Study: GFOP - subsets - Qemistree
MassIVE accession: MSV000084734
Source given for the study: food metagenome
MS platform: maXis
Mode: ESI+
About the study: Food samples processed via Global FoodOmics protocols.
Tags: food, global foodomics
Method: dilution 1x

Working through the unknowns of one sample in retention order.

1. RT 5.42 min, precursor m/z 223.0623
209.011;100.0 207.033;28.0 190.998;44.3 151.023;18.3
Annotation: Likely metal adduct ion.

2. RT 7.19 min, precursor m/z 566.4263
454.349;4.9 453.346;6.4 425.353;8.0(C28H45N2O+) 341.260;10.9 340.261;26.8 228.180;9.8 227.175;100.0(C12H23N2O2+) 199.180;39.4(C11H23N2O+)
86.095;7.2
Annotation: Tentatively Viscumamide, CCC(C)C1NC(=O)C(CC(C)C)NC(=O)C(C(C)CC)NC(=O)C(CC(C)C)NC(=O)C(CC(C)C)NC1=O or a related isomer (C30H55N5O5, [M+H]+). Class: Carboxylic acids and derivatives.
Ranked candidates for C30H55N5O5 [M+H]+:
  CC(C)CC1NC(=O)C(CC(C)C)NC(=O)C(CC(C)C)NC(=O)C(CC(C)C)NC(=O)C(CC(C)C)NC1=O (0.19)
  Viscumamide, CCC(C)C1NC(=O)C(CC(C)C)NC(=O)C(C(C)CC)NC(=O)C(CC(C)C)NC(=O)C(CC(C)C)NC1=O (0.13)
  Clavatustide C, CCC(C)C1NC(=O)C(CC(C)C)NC(=O)C(CC(C)C)NC(=O)C(CC(C)C)NC(=O)C(C(C)CC)NC1=O (0.07)
  Cyclo-(L-Ile-Leu-Leu-Leu-Leu), CCC(C)C1NC(=O)C(CC(C)C)NC(=O)C(CC(C)C)NC(=O)C(CC(C)C)NC(=O)C(CC(C)C)NC1=O (0.07)
  none of these (0.54)

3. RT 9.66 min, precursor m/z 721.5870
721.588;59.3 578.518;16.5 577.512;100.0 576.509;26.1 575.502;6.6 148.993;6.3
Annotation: Ranked ion formulas (unconfirmed): C39H82N2O7P+, score 0.33. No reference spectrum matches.

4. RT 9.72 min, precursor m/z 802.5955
802.599;13.2(C44H85NO9P+ precursor) 659.599;4.7(C43H79O4+) 413.264;13.3(C19H42O7P+) 185.075;7.0 184.072;100.0(C5H15NO4P+)
Annotation: Ion C44H85NO9P+, likely [M+H]+ of C44H84NO9P; structure open.

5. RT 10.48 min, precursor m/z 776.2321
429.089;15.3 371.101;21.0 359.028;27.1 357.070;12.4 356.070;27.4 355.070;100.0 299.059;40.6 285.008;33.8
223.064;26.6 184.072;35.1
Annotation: Likely siloxane background ion.

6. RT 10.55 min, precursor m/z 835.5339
577.513;13.7 576.507;43.8 575.504;100.0(C37H67O4+) 263.235;5.8(C18H31O+) 239.237;9.5(C16H31O+)
Annotation: Tentatively the lipid PI 34:2 (C43H79O13P, [M+H]+).

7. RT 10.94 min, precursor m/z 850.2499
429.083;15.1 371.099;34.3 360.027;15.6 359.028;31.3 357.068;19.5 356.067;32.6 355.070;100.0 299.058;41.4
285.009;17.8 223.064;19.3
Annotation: Likely siloxane background ion.
